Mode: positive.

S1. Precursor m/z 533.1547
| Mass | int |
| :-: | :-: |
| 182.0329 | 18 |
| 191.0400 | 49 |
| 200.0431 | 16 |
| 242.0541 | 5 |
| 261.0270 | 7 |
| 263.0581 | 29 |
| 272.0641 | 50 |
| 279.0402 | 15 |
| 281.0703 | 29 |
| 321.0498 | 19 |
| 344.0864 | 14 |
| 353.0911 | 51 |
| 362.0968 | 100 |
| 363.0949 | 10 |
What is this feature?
Precursor loses C6H12O6 to 353.0911. Formula candidates: C20H29N4O11S+ 0.15. RT 0.4 min.

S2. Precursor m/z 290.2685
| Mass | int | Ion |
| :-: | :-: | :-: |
| 88.0797 | 14 |  |
| 102.9699 | 4 |  |
| 118.0857 | 7 | C5H12NO2+ |
| 194.9471 | 5 |  |
| 242.2475 | 100 | C15H32NO+ |
| 243.2526 | 22 |  |
| 246.2413 | 5 |  |
| 290.2700 | 25 | C16H36NO3+ precursor |
Identity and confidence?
Ion formula C16H36NO3+; adduct and structure open. A better scan would help confirm this. (p = 0.92). RT 5.4 min.
Ranked candidates: 0.06 16-hydroxypalmitic acid, O=C(O)CCCCCCCCCCCCCCCO as [M+NH4]+; 0.04 N,N-bis(2-hydroxyethyl)dodecan-1-amine oxide, CCCCCCCCCCCC[N+]([O-])(CCO)CCO as [M+H]+; 0.03 hydroxyhexadecanoate, CCCCCCCCCCCCCCC(O)C(=O)O as [M+NH4]+; 0.87 something else

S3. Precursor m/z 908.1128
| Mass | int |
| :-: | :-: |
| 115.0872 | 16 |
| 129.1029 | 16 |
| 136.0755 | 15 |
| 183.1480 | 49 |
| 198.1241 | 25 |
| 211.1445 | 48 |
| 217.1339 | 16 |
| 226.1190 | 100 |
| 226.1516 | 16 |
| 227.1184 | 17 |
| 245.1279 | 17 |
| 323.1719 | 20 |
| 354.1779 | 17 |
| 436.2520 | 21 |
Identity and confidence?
Small ions: 129.1029 C6H13N2O+, 115.0872 C5H11N2O+. RT 5.0 min.

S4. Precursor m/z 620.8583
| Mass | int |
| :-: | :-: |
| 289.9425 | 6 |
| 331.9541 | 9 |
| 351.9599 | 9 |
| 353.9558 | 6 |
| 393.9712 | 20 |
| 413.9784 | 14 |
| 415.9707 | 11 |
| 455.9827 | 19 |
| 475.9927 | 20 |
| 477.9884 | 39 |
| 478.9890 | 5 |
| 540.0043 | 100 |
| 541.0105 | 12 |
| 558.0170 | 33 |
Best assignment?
Likely inorganic or metal-containing ion. (p = 0.80). RT 4.3 min.

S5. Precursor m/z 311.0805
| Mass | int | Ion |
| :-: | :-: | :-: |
| 92.0502 | 9 | C6H6N+ |
| 108.0449 | 41 | C6H6NO+ |
| 141.0527 | 6 |  |
| 154.0610 | 15 | C6H8N3O2+ |
| 155.0690 | 6 |  |
| 156.0114 | 29 | C6H6NO2S+ |
| 156.0765 | 100 | C6H10N3O2+ |
| 157.0784 | 9 |  |
| 173.0579 | 14 | C9H7N3O+• |
| 218.0225 | 11 | C6H8N3O4S+ |
| 230.0810 | 7 |  |
| 245.1026 | 16 | C12H13N4O2+ |
| 311.0799 | 15 | C12H15N4O4S+ precursor |
What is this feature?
Likely Sulfadimethoxine, COc1cc(NS(=O)(=O)c2ccc(N)cc2)nc(OC)n1 (C12H14N4O4S, [M+H]+). (p = 0.78). RT 3.9 min.
Ranked candidates for C12H14N4O4S [M+H]+: 0.78 Sulfadimethoxine, COc1cc(NS(=O)(=O)c2ccc(N)cc2)nc(OC)n1; 0.09 sulphamoprine, COc1cc(OC)nc(NS(=O)(=O)c2ccc(N)cc2)n1; 0.05 Sulfadoxine, COc1ncnc(NS(=O)(=O)c2ccc(N)cc2)c1OC; 0.08 something else

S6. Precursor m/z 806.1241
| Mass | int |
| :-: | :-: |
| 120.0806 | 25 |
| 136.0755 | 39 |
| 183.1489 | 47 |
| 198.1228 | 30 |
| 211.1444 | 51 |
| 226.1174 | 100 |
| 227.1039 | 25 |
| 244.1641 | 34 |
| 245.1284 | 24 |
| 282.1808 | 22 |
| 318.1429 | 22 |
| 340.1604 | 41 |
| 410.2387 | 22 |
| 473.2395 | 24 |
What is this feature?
Small ions: 120.0806 C8H10N+. Often a marker: 120.0806 (phenylalanine immonium); isomers are possible. RT 4.8 min.

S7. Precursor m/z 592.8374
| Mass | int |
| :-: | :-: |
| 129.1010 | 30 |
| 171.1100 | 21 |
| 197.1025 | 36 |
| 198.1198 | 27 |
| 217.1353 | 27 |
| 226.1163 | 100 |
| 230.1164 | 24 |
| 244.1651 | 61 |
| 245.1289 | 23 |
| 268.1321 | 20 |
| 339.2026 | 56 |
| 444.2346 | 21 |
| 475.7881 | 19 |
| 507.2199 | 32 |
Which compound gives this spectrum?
Unknown. RT 4.0 min.

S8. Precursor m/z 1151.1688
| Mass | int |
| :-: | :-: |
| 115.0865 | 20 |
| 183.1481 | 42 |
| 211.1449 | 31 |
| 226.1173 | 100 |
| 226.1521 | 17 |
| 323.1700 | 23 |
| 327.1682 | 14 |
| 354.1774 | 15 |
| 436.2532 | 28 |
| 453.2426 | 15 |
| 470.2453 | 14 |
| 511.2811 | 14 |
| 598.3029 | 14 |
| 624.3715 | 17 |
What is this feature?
Small ions: 115.0865 C5H11N2O+. RT 5.0 min.

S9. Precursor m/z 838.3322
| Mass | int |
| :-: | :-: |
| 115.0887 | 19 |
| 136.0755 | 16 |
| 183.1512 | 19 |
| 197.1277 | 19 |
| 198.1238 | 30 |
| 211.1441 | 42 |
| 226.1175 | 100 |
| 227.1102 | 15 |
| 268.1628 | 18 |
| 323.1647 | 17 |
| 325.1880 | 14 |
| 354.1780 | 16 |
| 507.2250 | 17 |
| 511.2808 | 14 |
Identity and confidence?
Unassigned. RT 5.1 min.

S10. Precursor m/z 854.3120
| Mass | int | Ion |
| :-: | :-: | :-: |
| 126.0538 | 6 |  |
| 138.0544 | 12 | C7H8NO2+ |
| 168.0652 | 10 | C8H10NO3+ |
| 186.0757 | 18 | C8H12NO4+ |
| 204.0862 | 94 | C8H14NO5+ |
| 205.0887 | 9 |  |
| 365.1089 | 9 | C14H21O11+ |
| 366.1379 | 30 | C14H24NO10+ |
| 511.1631 | 100 | C20H31O15+ |
| 512.1684 | 27 |  |
| 513.1717 | 5 |  |
What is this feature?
Likely Glycan LNFP I, CC(=O)NC1C(OC2C(O)C(CO)OC(OC3C(CO)OC(O)C(O)C3O)C2O)OC(CO)C(O)C1OC1OC(CO)C(O)C(O)C1OC1OC(C)C(O)C(O)C1O or a close isomer (C32H55NO25, [M+H]+). Likely class: Organooxygen compounds. A better scan would help confirm this. (p = 0.89). RT 0.5 min.
Ranked candidates for C32H55NO25 [M+H]+: 0.05 CC(=O)NC1C(OC2C(CO)OC(OC3C(CO)OC(O)C(O)C3O)C(O)C2O)OC(CO)C(OC2OC(CO)C(O)C(O)C2O)C1OC1OC(C)C(O)C(O)C1O; 0.05 Glycan LNFP III, CC(=O)NC1C(OC2C(O)C(CO)OC(OC3C(CO)OC(O)C(O)C3O)C2O)OC(CO)C(OC2OC(CO)C(O)C(O)C2O)C1OC1OC(C)C(O)C(O)C1O; 0.04 Glycan LNFP I, CC(=O)NC1C(OC2C(O)C(CO)OC(OC3C(CO)OC(O)C(O)C3O)C2O)OC(CO)C(O)C1OC1OC(CO)C(O)C(O)C1OC1OC(C)C(O)C(O)C1O; 0.04 Lacto-N-fucopentaose-2, CC(=O)NC1C(OC2C(O)C(CO)OC(OC(C(O)CO)C(O)C(O)C=O)C2O)OC(CO)C(OC2OC(C)C(O)C(O)C2O)C1OC1OC(CO)C(O)C(O)C1O; 0.03 CC(=O)NC1C(OC2C(O)C(CO)OC(OC3C(CO)OC(O)C(O)C3O)C2O)OC(CO)C(OC2OC(C)C(O)C(O)C2O)C1OC1OC(CO)C(O)C(O)C1O; 0.79 something else

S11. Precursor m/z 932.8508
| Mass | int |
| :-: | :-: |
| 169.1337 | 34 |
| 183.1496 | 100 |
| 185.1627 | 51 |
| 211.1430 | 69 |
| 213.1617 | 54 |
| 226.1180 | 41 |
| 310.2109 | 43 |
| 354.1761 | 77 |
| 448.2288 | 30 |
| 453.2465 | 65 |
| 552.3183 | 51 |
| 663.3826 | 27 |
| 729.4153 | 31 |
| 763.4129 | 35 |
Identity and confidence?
Small ions: 169.1337 C9H17N2O+. RT 4.5 min.

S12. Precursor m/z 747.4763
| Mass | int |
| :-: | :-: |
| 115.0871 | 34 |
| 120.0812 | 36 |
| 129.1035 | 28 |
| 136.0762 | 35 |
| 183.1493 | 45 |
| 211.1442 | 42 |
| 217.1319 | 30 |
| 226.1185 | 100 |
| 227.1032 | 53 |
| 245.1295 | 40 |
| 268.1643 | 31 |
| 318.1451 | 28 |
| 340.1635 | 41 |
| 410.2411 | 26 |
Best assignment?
Small ions: 136.0762 C8H10NO+, 120.0812 C8H10N+, 115.0871 C5H11N2O+. Often a marker: 136.0762 (tyrosine immonium), 120.0812 (phenylalanine immonium); isomers are possible. RT 4.7 min.

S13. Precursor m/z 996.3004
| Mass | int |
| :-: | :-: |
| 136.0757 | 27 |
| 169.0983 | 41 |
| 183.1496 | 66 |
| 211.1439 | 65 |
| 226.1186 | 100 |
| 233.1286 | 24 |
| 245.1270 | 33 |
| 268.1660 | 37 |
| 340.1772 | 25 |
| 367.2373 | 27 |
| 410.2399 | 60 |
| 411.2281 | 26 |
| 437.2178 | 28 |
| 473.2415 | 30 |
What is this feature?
Small ions: 136.0757 C8H10NO+. Often a marker: 136.0757 (tyrosine immonium); isomers are possible. RT 4.7 min.

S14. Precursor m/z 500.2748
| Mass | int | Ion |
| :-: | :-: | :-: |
| 128.9888 | 10 |  |
| 129.0555 | 9 | C6H9O3+ |
| 131.0838 | 12 |  |
| 176.9895 | 14 |  |
| 195.0044 | 16 |  |
| 250.0312 | 8 |  |
| 337.2704 | 30 | C19H38NaO3+ |
| 338.2799 | 9 |  |
| 439.2186 | 10 |  |
| 440.2303 | 8 |  |
| 457.2312 | 100 | C21H39NaO7P+ |
| 458.2377 | 14 |  |
| 473.2080 | 9 |  |
| 500.2738 | 15 | C23H44NNaO7P+ precursor |
Best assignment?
Likely the lipid LPE 18:2 (C23H44NO7P, [M+Na]+). (p = 0.76). RT 6.3 min.

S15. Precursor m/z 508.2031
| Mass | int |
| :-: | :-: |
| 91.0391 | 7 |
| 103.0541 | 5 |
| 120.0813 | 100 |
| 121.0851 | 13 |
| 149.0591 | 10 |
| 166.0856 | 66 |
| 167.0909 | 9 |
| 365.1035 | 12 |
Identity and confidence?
Small ions: 120.0813 C8H10N+, 91.0391 C3H7O3+. Often a marker: 120.0813 (phenylalanine immonium); isomers are possible. RT 0.5 min.

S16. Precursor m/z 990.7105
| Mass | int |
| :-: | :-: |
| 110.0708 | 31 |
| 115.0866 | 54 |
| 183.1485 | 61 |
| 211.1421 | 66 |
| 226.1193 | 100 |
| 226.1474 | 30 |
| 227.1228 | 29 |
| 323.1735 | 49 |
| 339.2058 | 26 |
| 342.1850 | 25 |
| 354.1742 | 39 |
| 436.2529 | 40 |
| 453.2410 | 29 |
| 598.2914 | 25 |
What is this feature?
Small ions: 115.0866 C5H11N2O+, 110.0708 C5H8N3+. Often a marker: 110.0708 (histidine immonium); isomers are possible. RT 5.6 min.

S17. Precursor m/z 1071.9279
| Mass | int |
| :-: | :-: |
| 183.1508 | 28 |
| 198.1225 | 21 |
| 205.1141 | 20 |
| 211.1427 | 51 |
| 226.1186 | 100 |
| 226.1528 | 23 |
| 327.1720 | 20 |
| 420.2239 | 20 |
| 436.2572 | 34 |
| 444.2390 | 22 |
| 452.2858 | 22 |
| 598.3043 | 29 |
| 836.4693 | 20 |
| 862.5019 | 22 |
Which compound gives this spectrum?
No annotation. RT 5.7 min.

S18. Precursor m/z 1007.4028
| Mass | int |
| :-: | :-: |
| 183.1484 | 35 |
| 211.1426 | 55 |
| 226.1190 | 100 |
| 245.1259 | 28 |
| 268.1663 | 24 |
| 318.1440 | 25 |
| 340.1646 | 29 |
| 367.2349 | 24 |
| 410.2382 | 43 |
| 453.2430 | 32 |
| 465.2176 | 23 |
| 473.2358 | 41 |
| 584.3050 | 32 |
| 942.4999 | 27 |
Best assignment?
No annotation. RT 4.8 min.

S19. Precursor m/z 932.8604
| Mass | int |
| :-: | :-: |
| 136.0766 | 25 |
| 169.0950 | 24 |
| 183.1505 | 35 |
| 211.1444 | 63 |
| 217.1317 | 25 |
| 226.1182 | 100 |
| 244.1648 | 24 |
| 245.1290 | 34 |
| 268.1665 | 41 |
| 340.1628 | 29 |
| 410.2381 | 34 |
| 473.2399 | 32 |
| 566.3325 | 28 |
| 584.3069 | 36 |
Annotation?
Best ion formula, uncertain: C59H114NO6+. A better scan would help confirm this. Much of the strong signal is not assigned to this ion. RT 4.9 min.

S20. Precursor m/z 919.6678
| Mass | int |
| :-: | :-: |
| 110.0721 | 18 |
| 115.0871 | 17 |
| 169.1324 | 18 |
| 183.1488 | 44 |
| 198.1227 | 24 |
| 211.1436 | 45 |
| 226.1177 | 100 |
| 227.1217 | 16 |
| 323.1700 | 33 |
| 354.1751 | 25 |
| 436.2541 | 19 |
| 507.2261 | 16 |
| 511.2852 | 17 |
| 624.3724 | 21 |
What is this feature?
Small ions: 115.0871 C5H11N2O+. RT 5.2 min.

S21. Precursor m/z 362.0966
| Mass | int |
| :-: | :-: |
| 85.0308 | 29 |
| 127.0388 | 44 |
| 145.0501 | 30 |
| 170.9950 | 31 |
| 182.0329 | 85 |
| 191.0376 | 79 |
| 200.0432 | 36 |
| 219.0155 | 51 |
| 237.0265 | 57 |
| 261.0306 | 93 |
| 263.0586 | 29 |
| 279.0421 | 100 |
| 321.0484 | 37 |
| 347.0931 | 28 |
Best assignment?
Precursor loses C6H10O5 to 200.0432, C6H12O6 to 182.0329. RT 0.4 min.

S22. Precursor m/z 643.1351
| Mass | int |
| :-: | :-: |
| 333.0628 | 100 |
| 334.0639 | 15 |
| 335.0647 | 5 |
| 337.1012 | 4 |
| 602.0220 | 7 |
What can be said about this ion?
Best ion formula, uncertain: C24H28N8NaO8S2+. (p = 0.79). RT 3.9 min.

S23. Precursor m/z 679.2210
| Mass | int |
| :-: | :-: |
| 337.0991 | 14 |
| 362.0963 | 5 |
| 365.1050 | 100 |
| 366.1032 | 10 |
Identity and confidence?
Formula candidates: C27H39N2O18+ 0.19. RT 0.7 min.

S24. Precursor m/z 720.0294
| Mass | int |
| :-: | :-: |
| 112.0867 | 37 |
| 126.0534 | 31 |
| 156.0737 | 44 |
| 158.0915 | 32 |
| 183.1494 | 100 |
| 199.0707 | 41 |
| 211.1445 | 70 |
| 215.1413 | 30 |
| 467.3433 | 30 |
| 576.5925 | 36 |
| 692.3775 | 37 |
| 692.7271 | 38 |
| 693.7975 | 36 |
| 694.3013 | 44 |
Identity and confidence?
Small ions: 158.0915 C6H12N3O2+, 112.0867 C5H10N3+. RT 3.3 min.

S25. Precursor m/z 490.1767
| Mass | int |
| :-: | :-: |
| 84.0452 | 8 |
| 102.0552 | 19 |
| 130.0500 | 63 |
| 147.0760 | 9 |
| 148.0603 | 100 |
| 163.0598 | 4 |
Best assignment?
Probably not a sample metabolite as such: magnesium adduct ion, MgC17H30N4O11+. (p = 0.56). RT 0.3 min.

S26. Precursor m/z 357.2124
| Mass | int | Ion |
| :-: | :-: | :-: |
| 84.0820 | 16 |  |
| 85.0316 | 9 |  |
| 129.1019 | 100 | C6H13N2O+ |
| 130.1039 | 7 |  |
| 139.0852 | 13 |  |
| 147.1105 | 8 |  |
| 149.0624 | 6 |  |
| 195.1166 | 7 |  |
| 222.1239 | 13 | C11H16N3O2+ |
| 240.1317 | 13 |  |
| 241.1411 | 6 |  |
| 247.0455 | 9 |  |
| 254.0468 | 6 |  |
| 258.1451 | 9 | C11H20N3O4+ |
What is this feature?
Likely formula C16H28N4O5 ([M+H]+, ion C16H29N4O5+). A better scan would help confirm this. (p = 0.71). RT 0.6 min.

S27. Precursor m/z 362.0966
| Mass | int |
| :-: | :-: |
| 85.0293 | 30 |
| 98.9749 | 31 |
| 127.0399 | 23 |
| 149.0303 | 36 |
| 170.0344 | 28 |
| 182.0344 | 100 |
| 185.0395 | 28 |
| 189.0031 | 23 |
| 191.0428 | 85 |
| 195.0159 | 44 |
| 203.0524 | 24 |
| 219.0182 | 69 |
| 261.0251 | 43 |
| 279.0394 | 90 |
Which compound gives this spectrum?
Precursor loses C6H12O6 to 182.0344. RT 0.9 min.

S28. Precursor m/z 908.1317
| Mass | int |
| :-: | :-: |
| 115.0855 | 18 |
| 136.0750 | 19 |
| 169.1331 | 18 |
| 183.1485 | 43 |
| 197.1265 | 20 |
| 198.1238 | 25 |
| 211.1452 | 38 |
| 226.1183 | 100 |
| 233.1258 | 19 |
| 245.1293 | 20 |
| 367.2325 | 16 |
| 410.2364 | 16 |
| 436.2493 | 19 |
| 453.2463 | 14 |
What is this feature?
Unassigned. RT 5.2 min.

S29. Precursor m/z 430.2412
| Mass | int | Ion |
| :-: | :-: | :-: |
| 102.0930 | 14 |  |
| 115.0396 | 16 | C5H7O3+ |
| 123.1232 | 8 |  |
| 159.0655 | 33 | C7H11O4+ |
| 177.0048 | 4 |  |
| 216.1232 | 100 | C10H18NO4+ |
| 217.1285 | 6 |  |
| 223.9200 | 5 |  |
| 242.1411 | 6 |  |
| 278.9012 | 5 |  |
| 349.9950 | 5 |  |
| 374.6820 | 5 |  |
| 430.2381 | 9 |  |
What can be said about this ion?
Best ion formula, uncertain: C21H36NO8+. A better scan would help confirm this. (p = 0.73). RT 3.4 min.

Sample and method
Species: Homo sapiens
Instrument: maXis
Sample: extract: methanol-water (4:1); method: positive ESI, C18 RP-UPLC, maXis Impact, 5 uL injection; material: breast milk; clinical group: healthy
Tags: breast milk, GNPS, SEED CMI
Accession: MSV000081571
